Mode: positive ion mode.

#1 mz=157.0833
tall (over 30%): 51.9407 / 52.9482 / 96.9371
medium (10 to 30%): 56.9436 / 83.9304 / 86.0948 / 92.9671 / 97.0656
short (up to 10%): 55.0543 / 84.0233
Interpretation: Reads as inorganic or metal-containing ion. Confidence 0.80.

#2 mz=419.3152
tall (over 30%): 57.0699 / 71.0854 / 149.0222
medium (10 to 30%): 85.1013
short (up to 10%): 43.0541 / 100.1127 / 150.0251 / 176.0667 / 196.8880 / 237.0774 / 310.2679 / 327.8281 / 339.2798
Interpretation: Ranked ion formulas (unconfirmed): C26H43O4+ (score 0.80, explains 60%). The first would be C26H42O4 as [M+H]+. Under C26H43O4+: fragment formulas: 149.0222 C8H5O3+, 85.1013 C6H13+, 71.0854 C5H11+, 57.0699 C4H9+, 43.0541 C3H7+. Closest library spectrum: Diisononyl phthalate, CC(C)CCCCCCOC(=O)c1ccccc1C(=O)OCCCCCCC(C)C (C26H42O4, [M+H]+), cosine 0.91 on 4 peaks; too weak to name it.

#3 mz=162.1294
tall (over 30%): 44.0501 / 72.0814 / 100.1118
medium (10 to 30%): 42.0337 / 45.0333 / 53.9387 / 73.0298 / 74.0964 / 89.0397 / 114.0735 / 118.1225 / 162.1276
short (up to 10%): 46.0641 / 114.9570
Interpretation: By mass alone: 100.1118 C6H14N+, 74.0964 C4H12N+, 46.0641 C2H8N+, 44.0501 C2H6N+, 42.0337 C2H4N+.

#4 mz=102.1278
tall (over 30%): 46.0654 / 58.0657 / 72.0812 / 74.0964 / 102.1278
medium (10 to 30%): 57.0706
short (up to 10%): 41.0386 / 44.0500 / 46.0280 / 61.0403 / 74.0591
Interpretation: [M+H]+ of C6H15N, probably Triethylamine, CCN(CC)CC. Likely class: Organonitrogen compounds. Confidence 0.80.
Candidates for C6H15N [M+H]+, with the chance of each: Triethylamine, CCN(CC)CC (0.80); none of these (0.20)
Fragment ions: 102.1278 C6H16N+ precursor; 74.0964 C4H12N+; 72.0812 C4H10N+; 58.0657 C3H8N+; 57.0706 C4H9+; 46.0654 C2H8N+; 44.0500 C2H6N+; 41.0386 C3H5+

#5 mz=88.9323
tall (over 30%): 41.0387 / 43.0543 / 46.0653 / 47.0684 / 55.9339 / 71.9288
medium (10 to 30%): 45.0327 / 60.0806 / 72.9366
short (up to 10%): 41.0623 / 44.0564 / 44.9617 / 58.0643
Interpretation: Likely iron adduct ion: FeHO2+. Confidence 0.97.

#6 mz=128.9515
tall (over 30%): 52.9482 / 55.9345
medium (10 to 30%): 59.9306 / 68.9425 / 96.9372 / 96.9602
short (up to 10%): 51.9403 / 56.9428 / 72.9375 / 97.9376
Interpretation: Reads as inorganic or metal-containing ion. Confidence 0.80.

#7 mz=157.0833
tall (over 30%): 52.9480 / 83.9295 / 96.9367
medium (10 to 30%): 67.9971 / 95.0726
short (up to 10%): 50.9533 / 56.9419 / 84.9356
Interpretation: Reads as inorganic or metal-containing ion. Confidence 0.80.

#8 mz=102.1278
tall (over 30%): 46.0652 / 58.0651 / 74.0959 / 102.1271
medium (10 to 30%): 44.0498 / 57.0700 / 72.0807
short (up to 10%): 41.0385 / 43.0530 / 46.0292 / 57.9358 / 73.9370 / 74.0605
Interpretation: [M+H]+ of C6H15N, probably Triethylamine, CCN(CC)CC. Likely class: Organonitrogen compounds. Confidence 0.80.
Candidates for C6H15N [M+H]+, with the chance of each: Triethylamine, CCN(CC)CC (0.80); none of these (0.20)
Fragment ions: 102.1271 C6H16N+ precursor; 74.0959 C4H12N+; 72.0807 C4H10N+; 58.0651 C3H8N+; 57.0700 C4H9+; 46.0652 C2H8N+; 44.0498 C2H6N+; 41.0385 C3H5+

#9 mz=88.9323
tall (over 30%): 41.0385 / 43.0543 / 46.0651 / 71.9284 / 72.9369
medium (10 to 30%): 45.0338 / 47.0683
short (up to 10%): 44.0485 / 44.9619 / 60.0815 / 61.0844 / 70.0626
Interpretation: Likely iron adduct ion: FeHO2+. Confidence 0.97.

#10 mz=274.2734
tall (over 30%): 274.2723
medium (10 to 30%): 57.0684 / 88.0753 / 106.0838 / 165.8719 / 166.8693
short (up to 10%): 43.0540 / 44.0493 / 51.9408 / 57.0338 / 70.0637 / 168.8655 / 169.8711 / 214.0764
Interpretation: Likely formula C16H35NO2 ([M+H]+, ion C16H36NO2+).

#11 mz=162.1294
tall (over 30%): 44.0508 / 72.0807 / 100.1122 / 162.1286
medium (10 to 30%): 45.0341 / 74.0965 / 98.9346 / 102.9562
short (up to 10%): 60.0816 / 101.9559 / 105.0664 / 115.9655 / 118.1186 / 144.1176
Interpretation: By mass alone: 100.1122 C6H14N+, 74.0965 C4H12N+, 72.0807 C4H10N+.

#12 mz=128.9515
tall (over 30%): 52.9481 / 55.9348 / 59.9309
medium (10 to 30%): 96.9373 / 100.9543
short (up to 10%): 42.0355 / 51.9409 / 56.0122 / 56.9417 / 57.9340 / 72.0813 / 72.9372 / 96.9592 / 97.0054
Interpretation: Reads as inorganic or metal-containing ion. Confidence 0.80.

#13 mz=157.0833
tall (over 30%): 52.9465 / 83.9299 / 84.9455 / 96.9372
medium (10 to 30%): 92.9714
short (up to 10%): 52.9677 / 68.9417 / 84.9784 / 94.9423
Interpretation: Reads as inorganic or metal-containing ion. Confidence 0.80.

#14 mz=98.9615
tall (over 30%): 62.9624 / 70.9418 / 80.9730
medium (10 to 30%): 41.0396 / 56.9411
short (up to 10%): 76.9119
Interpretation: Reads as inorganic or metal-containing ion. Confidence 0.80.

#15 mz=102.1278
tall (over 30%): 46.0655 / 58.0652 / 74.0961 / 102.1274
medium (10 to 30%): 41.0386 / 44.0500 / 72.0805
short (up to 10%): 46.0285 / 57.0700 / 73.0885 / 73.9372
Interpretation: [M+H]+ of C6H15N, probably Triethylamine, CCN(CC)CC. Likely class: Organonitrogen compounds. Confidence 0.80.
Candidates for C6H15N [M+H]+, with the chance of each: Triethylamine, CCN(CC)CC (0.80); none of these (0.20)
Fragment ions: 102.1274 C6H16N+ precursor; 74.0961 C4H12N+; 72.0805 C4H10N+; 58.0652 C3H8N+; 57.0700 C4H9+; 46.0655 C2H8N+; 44.0500 C2H6N+; 41.0386 C3H5+

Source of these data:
Source: Homo sapiens
Mass spectrometer: 6545 Q-TOF LC/MS
Study: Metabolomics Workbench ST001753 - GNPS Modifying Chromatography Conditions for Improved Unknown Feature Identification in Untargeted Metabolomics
